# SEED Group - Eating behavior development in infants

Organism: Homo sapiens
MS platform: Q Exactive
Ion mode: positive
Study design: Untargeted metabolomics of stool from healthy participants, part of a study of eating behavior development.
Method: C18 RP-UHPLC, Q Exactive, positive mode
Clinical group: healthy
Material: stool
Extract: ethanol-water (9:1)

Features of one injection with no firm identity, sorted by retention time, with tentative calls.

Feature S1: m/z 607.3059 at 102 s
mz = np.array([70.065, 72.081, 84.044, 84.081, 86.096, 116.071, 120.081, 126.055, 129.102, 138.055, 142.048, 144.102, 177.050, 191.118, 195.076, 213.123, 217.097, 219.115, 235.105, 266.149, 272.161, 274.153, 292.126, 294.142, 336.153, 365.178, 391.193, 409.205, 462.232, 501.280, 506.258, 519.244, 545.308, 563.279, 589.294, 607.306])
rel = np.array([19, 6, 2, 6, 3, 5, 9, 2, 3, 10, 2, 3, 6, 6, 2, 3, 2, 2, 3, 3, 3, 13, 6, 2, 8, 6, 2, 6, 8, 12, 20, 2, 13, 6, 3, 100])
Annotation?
Ion C26H44N6NaO9+, likely [M+Na]+ of C26H44N6O9; structure open. This ion alone may not settle the call.
Peak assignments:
- 607.306 precursor
- 589.294 C26H42N6NaO8+
- 563.279 C24H40N6NaO8+
- 506.258 C22H37N5NaO7+
- 462.232 C20H33N5NaO6+
- 336.153 C14H23N3NaO5+
- 292.126 C12H19N3NaO4+
- 274.153 C13H21N3NaO2+
- 235.105 C10H16N2NaO3+
- 217.097 C12H13N2O2+
- 213.123 C10H17N2O3+
- 195.076 C9H11N2O3+
- 191.118 C11H15N2O+
- 144.102 C7H14NO2+
- 142.048 C4H9NNaO3+
- 138.055 C7H8NO2+
- 129.102 C6H13N2O+
- 126.055 C6H8NO2+
- 120.081 C8H10N+
- 116.071 C5H10NO2+
- 86.096 C5H12N+
- 84.081 C5H10N+
- 84.044 C4H6NO+
- 72.081 C4H10N+
- 70.065 C4H8N+

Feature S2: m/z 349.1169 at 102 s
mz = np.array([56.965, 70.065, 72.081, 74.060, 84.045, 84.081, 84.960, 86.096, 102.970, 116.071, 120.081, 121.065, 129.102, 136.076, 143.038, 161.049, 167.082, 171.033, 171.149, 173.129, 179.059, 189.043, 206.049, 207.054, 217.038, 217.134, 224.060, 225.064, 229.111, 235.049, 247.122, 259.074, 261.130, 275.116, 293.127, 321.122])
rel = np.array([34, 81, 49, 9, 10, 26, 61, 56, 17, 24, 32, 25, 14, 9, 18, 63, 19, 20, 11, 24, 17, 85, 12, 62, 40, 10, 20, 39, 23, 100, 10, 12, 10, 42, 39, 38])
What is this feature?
Likely calcium adduct ion: CaC13H25O8+.

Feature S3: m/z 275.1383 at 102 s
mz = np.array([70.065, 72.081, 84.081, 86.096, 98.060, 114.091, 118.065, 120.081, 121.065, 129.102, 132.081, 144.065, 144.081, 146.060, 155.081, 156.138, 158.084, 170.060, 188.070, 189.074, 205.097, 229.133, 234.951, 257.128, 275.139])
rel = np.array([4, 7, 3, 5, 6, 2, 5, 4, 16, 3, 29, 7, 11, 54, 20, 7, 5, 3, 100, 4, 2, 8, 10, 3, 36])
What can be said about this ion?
Likely calcium adduct ion: CaC9H26NO4Na+.

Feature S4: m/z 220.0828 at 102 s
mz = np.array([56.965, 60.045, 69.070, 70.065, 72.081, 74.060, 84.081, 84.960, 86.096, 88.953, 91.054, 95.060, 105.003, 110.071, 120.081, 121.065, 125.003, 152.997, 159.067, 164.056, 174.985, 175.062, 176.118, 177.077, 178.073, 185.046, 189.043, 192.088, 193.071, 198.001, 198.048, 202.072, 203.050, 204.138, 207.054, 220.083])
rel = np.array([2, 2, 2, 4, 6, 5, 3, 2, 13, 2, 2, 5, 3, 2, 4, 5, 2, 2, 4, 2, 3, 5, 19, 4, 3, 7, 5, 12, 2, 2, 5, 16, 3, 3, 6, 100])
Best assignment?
Best ion formula, uncertain: C9H10N5O2+.

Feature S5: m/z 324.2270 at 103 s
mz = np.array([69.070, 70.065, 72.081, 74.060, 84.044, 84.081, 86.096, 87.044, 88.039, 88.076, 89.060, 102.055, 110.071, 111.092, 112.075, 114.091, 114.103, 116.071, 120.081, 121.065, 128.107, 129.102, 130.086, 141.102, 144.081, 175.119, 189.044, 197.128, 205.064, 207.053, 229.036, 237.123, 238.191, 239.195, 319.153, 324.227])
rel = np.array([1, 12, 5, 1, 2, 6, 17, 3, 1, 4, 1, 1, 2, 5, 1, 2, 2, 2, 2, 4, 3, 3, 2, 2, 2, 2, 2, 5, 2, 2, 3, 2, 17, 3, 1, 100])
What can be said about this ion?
Best ion formula, uncertain: C17H30N3O3+. This scan alone may not settle the call.
Peak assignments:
- 324.227 precursor
- 238.191 C13H24N3O+
- 237.123 C12H17N2O3+
- 197.128 C10H17N2O2+
- 144.081 C10H10N+
- 141.102 C7H13N2O+
- 130.086 C6H12NO2+
- 129.102 C6H13N2O+
- 128.107 C7H14NO+
- 121.065 C8H9O+
- 120.081 C8H10N+
- 116.071 C5H10NO2+
- 114.103 C5H12N3+
- 114.091 C6H12NO+
- 112.075 C6H10NO+
- 111.092 C6H11N2+
- 110.071 C5H8N3+
- 102.055 C4H8NO2+
- 88.076 C4H10NO+
- 88.039 C3H6NO2+
- 87.044 C4H7O2+
- 86.096 C5H12N+
- 84.081 C5H10N+
- 84.044 C4H6NO+
- 74.060 C3H8NO+
- 72.081 C4H10N+
- 70.065 C4H8N+
- 69.070 C5H9+

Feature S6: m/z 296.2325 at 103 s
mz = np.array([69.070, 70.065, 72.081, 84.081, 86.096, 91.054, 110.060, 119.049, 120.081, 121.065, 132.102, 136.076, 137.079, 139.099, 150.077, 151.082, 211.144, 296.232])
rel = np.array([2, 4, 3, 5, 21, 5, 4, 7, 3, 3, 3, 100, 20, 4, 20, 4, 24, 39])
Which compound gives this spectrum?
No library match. Tentative formulas, best first: C16H30N3O2+ 0.17. Fragments with one fitting formula: 136.076 C8H10NO+, 86.096 C5H12N+. Commonly read as 136.076 (tyrosine immonium), 86.096 (leucine or isoleucine immonium), though other structures fit.

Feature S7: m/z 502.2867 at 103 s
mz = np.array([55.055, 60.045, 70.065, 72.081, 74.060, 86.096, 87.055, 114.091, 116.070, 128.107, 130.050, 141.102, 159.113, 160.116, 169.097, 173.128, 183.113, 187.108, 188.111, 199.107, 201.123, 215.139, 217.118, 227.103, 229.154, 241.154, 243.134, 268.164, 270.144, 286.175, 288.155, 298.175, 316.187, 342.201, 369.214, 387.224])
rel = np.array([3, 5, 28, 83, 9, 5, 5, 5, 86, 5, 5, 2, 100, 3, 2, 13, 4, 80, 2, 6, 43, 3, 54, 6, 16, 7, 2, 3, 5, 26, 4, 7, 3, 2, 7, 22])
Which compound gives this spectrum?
Tentatively CC(C)C(NC(=O)C(N)CO)C(=O)NC(C(=O)NC(C(=O)N1CCCC1C(=O)O)C(C)O)C(C)C or a related isomer (C22H39N5O8, [M+H]+).
Peak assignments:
- 387.224 C17H31N4O6+
- 369.214 C17H29N4O5+
- 298.175 C14H24N3O4+
- 288.155 C12H22N3O5+
- 286.175 C13H24N3O4+
- 270.144 C12H20N3O4+
- 241.154 C12H21N2O3+
- 229.154 C11H21N2O3+
- 227.103 C10H15N2O4+
- 217.118 C9H17N2O4+
- 201.123 C9H17N2O3+
- 199.107 C9H15N2O3+
- 187.108 C8H15N2O3+
- 173.128 C8H17N2O2+
- 159.113 C7H15N2O2+
- 130.050 C5H8NO3+
- 128.107 C7H14NO+
- 116.070 C5H10NO2+
- 114.091 C6H12NO+
- 87.055 C3H7N2O+
- 86.096 C5H12N+
- 74.060 C3H8NO+
- 72.081 C4H10N+
- 70.065 C4H8N+
- 60.045 C2H6NO+
Chance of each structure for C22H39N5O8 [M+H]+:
- CC(C)C(NC(=O)C(N)CO)C(=O)NC(C(=O)NC(C(=O)N1CCCC1C(=O)O)C(C)O)C(C)C: 0.16
- something else: 0.84

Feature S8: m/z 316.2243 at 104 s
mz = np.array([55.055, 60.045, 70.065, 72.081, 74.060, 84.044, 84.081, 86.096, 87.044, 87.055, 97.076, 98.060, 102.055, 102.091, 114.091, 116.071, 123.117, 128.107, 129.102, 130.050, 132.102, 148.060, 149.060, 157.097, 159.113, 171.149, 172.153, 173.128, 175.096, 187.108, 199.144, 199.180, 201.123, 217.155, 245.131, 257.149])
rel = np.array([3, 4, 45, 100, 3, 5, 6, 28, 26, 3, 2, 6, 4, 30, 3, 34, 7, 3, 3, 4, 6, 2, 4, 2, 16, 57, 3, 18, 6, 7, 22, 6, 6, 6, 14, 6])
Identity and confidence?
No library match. Formula: undetermined. Fragments with one fitting formula: 173.128 C8H17N2O2+, 171.149 C9H19N2O+, 159.113 C7H15N2O2+, 132.102 C6H14NO2+, 123.117 C9H15+, 116.071 C5H10NO2+, 102.091 C5H12NO+, 98.060 C5H8NO+, 87.044 C4H7O2+, 86.096 C5H12N+, 84.081 C5H10N+, 84.044 C4H6NO+, 72.081 C4H10N+, 70.065 C4H8N+. Commonly read as 86.096 (leucine or isoleucine immonium), 70.065 (proline immonium), though other structures fit.

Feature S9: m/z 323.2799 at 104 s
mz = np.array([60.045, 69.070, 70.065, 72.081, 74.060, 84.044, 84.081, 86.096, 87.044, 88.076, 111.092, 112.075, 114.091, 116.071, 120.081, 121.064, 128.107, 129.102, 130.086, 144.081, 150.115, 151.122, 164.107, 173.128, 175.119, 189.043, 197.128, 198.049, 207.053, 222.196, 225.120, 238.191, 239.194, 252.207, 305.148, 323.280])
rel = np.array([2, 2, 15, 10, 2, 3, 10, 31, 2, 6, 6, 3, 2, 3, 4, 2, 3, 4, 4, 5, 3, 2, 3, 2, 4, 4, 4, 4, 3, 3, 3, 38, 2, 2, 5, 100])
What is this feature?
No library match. Tentative formulas, best first: C18H35N4O+ 0.21. Fragments with one fitting formula: 164.107 C10H14NO+, 129.102 C6H13N2O+, 128.107 C7H14NO+, 121.064 C8H9O+, 120.081 C8H10N+, 116.071 C5H10NO2+, 114.091 C6H12NO+, 112.075 C6H10NO+, 111.092 C6H11N2+, 88.076 C4H10NO+, 87.044 C4H7O2+, 86.096 C5H12N+, 84.081 C5H10N+, 84.044 C4H6NO+, 74.060 C3H8NO+, 72.081 C4H10N+, 70.065 C4H8N+, 69.070 C5H9+, 60.045 C2H6NO+. Commonly read as 86.096 (leucine or isoleucine immonium), 84.081 (lysine or pipecolate immonium), 70.065 (proline immonium), though other structures fit.

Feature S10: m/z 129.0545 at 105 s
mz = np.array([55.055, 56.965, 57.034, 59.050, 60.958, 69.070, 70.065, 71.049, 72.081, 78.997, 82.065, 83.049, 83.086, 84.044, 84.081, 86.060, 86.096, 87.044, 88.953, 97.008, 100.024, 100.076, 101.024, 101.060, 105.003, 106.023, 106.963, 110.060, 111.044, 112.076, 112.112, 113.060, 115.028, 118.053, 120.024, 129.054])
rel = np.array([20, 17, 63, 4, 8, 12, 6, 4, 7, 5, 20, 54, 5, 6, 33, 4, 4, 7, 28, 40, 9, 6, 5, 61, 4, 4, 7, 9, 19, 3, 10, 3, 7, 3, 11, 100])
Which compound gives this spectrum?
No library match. Formula: undetermined. Losses from the precursor: H2O to 111.044, CO to 101.060, CH2O2 to 83.049, C2H2O3 to 55.055. Fragments with one fitting formula: 113.060 C6H9O2+, 111.044 C6H7O2+, 101.060 C5H9O2+, 101.024 C4H5O3+, 87.044 C4H7O2+, 84.044 C4H6NO+, 83.049 C5H7O+, 71.049 C4H7O+, 69.070 C5H9+, 59.050 C3H7O+, 57.034 C3H5O+, 55.055 C4H7+.

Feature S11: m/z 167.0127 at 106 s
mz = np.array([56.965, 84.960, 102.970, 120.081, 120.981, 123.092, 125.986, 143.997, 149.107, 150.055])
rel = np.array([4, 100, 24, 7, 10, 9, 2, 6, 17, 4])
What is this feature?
Likely calcium adduct ion: CaC5H7N2O2+. This scan alone may not settle the call.

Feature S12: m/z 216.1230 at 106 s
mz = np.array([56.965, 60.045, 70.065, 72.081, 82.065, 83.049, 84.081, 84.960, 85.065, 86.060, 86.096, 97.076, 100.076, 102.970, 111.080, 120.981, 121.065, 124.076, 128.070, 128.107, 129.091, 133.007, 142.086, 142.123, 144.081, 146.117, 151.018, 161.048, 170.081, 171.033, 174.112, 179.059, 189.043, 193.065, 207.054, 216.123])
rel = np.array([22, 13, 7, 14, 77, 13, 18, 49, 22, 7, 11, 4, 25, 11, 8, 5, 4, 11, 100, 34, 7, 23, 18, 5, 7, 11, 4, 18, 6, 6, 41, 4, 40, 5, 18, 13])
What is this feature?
Ion C10H18NO4+, likely [M+H]+ of C10H17NO4; structure open. Class: Carboxylic acids and derivatives.
Peak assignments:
- 216.123 precursor
- 174.112 C8H16NO3+
- 170.081 C8H12NO3+
- 146.117 C7H16NO2+
- 144.081 C10H10N+
- 142.123 C8H16NO+
- 142.086 C7H12NO2+
- 129.091 C7H13O2+
- 128.107 C7H14NO+
- 128.070 C6H10NO2+
- 124.076 C7H10NO+
- 111.080 C7H11O+
- 100.076 C5H10NO+
- 86.096 C5H12N+
- 86.060 C4H8NO+
- 85.065 C5H9O+
- 84.081 C5H10N+
- 83.049 C5H7O+
- 82.065 C5H8N+
- 72.081 C4H10N+
- 70.065 C4H8N+
- 60.045 C2H6NO+

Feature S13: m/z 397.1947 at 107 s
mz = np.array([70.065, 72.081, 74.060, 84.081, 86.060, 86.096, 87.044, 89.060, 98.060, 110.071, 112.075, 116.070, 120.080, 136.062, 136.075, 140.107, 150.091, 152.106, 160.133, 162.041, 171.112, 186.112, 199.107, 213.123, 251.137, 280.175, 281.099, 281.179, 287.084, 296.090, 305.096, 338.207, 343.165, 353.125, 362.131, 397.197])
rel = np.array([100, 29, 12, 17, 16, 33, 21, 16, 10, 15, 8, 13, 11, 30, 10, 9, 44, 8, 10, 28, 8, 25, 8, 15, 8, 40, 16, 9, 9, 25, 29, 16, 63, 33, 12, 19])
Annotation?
Ion C19H29N2O7+, likely [M+H]+ of C19H28N2O7; structure open. This scan alone may not settle the call.
Peak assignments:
- 397.197 precursor
- 343.165 C19H23N2O4+
- 296.090 C14H16O7+•
- 213.123 C10H17N2O3+
- 199.107 C9H15N2O3+
- 186.112 C9H16NO3+
- 171.112 C8H15N2O2+
- 160.133 C8H18NO2+
- 152.106 C9H14NO+
- 150.091 C9H12NO+
- 140.107 C8H14NO+
- 136.075 C8H10NO+
- 120.080 C8H10N+
- 116.070 C5H10NO2+
- 112.075 C6H10NO+
- 98.060 C5H8NO+
- 89.060 C4H9O2+
- 87.044 C4H7O2+
- 86.096 C5H12N+
- 86.060 C4H8NO+
- 84.081 C5H10N+
- 74.060 C3H8NO+
- 72.081 C4H10N+
- 70.065 C4H8N+

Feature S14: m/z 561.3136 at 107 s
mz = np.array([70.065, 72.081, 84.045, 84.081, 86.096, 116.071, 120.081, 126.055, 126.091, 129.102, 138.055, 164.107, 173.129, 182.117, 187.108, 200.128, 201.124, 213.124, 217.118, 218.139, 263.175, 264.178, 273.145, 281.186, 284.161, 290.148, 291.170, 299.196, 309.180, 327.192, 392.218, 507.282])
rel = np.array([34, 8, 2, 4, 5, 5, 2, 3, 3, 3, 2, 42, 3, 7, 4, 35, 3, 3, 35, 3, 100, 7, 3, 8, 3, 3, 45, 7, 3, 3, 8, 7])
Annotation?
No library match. Formula: undetermined. Fragments with one fitting formula: 164.107 C10H14NO+, 116.071 C5H10NO2+, 72.081 C4H10N+, 70.065 C4H8N+. Commonly read as 70.065 (proline immonium), though other structures fit.

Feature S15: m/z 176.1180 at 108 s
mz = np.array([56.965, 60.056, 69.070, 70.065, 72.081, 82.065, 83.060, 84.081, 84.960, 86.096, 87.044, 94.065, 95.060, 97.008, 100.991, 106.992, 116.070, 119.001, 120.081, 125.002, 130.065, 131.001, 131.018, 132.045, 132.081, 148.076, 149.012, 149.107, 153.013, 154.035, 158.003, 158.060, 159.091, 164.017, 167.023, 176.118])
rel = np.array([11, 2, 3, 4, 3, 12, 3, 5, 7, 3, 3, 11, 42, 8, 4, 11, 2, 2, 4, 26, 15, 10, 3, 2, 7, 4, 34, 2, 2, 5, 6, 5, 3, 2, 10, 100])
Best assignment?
Best ion formula, uncertain: C10H14N3+.

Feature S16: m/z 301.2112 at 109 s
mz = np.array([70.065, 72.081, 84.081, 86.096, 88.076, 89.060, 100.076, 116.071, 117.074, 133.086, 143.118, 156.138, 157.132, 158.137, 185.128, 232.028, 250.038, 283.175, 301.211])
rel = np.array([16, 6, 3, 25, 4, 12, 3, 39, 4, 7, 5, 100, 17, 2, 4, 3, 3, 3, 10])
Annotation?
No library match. Tentative formulas, best first: C15H29N2O4+ 0.28. Fragments with one fitting formula: 156.138 C9H18NO+, 133.086 C6H13O3+, 116.071 C5H10NO2+, 89.060 C4H9O2+, 86.096 C5H12N+, 72.081 C4H10N+, 70.065 C4H8N+. Commonly read as 86.096 (leucine or isoleucine immonium), 70.065 (proline immonium), though other structures fit.
